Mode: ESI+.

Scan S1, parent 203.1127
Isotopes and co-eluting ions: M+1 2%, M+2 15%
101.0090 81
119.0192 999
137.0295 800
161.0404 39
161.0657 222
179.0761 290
Reads as magnesium adduct ion (MgC8H19O4+). Estimated probability 0.80. Retention time: 1.5 min.

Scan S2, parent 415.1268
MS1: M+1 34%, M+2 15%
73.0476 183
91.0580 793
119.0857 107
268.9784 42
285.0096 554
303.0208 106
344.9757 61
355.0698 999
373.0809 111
Likely siloxane background ion. Estimated probability 0.95. Retention time: 1.5 min.

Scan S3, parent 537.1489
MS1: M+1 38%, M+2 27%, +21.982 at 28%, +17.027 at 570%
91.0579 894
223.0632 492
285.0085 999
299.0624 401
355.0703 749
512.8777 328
Likely siloxane background ion. Estimated probability 0.95. Retention time: 1.6 min.

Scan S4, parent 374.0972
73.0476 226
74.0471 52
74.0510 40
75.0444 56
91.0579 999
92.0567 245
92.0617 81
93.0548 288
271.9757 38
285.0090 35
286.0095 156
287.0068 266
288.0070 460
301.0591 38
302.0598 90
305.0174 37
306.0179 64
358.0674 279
Formula: undetermined. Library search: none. Retention time: 1.6 min.

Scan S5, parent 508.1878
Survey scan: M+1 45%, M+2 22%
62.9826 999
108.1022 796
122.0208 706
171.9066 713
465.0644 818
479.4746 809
Likely siloxane background ion. This scan alone may not settle the call. Estimated probability 0.93. Retention time: 1.6 min.

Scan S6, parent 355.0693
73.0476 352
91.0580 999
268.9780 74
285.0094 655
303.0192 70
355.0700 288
Likely siloxane background ion. Estimated probability 0.95. Retention time: 1.6 min.

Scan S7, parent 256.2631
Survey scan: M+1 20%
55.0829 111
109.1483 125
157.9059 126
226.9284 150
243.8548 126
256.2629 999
Best ion formula, uncertain: C16H34NO+. Retention time: 1.6 min.

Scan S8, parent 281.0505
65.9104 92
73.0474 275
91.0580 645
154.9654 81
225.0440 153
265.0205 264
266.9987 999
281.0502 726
Likely siloxane background ion. Estimated probability 0.95. Retention time: 1.6 min.

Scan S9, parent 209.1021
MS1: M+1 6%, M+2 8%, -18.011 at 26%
149.0448 126 C5H9O5+
167.0553 999 C5H11O6+
169.0348 51
209.1022 90 precursor
Best ion formula, uncertain: C8H17O6+. Estimated probability 0.56. Retention time: 1.6 min.
Structure candidates for C8H16O6 [M+H]+, most likely first: propan-2-yl (2S,3R,4R)-2,3,4,5-tetrahydroxypentanoate, CC(C)OC(=O)C(O)C(O)C(O)CO 0.19; other 0.81

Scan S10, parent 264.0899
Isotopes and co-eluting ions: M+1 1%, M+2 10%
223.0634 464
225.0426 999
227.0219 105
Likely siloxane background ion. Estimated probability 0.95. Retention time: 1.6 min.

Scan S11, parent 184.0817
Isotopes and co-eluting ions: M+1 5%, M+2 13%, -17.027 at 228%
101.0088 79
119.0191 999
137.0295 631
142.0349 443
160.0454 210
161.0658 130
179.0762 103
Reads as magnesium adduct ion (MgC7H14NO3+). Estimated probability 0.67. Retention time: 1.6 min.

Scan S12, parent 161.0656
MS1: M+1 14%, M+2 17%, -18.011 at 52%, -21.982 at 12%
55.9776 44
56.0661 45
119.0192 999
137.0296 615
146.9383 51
Reads as magnesium adduct ion (MgC5H13O4+). This scan alone may not settle the call. Estimated probability 0.79. Retention time: 1.7 min.

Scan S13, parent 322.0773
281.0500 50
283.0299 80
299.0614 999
Likely siloxane background ion. Estimated probability 0.95. Retention time: 1.7 min.

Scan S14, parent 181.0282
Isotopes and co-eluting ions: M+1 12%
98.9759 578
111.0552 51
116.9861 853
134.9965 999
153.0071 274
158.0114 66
Reads as calcium adduct ion (CaC6H9N2O2+). Estimated probability 0.89. Retention time: 1.7 min.

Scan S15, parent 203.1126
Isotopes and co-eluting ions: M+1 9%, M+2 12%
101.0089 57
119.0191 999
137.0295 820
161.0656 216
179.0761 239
Reads as magnesium adduct ion (MgC8H19O4+). Estimated probability 0.80. Retention time: 1.7 min.

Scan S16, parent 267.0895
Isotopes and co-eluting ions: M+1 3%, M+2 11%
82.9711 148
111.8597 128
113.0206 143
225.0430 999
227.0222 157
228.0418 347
Likely siloxane background ion. Estimated probability 0.95. Retention time: 1.7 min.

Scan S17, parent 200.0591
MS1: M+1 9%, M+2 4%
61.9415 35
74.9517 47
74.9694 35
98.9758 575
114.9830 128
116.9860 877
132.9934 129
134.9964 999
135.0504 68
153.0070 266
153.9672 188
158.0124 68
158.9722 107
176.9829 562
Reads as calcium adduct ion (CaC8H13N2Na+). Estimated probability 0.68. Retention time: 1.7 min.

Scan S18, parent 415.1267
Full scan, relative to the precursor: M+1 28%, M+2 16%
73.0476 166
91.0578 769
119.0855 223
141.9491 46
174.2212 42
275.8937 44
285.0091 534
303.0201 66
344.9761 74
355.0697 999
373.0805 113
Likely siloxane background ion. Estimated probability 0.95. Retention time: 1.7 min.

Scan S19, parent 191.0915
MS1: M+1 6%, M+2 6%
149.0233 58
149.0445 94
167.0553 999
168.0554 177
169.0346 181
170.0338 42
Likely siloxane background ion. Estimated probability 0.95. Retention time: 1.7 min.

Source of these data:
Sample origin: Homo sapiens
Acquired on: Thermo Scientific Q Exactive Orbitrap
Study design: Phase I dose-escalation trial of intracerebroventricular transplantation of allogeneic neural stem cells in patients with secondary progressive multiple sclerosis. CSF was profiled by metabolomics and lipidomics at run-in and at follow-up times after transplantation to see time and dose responses.
Time: run-in start (before transplantation)
Material: cerebrospinal fluid
Method: lipidomics positive mode
Clinical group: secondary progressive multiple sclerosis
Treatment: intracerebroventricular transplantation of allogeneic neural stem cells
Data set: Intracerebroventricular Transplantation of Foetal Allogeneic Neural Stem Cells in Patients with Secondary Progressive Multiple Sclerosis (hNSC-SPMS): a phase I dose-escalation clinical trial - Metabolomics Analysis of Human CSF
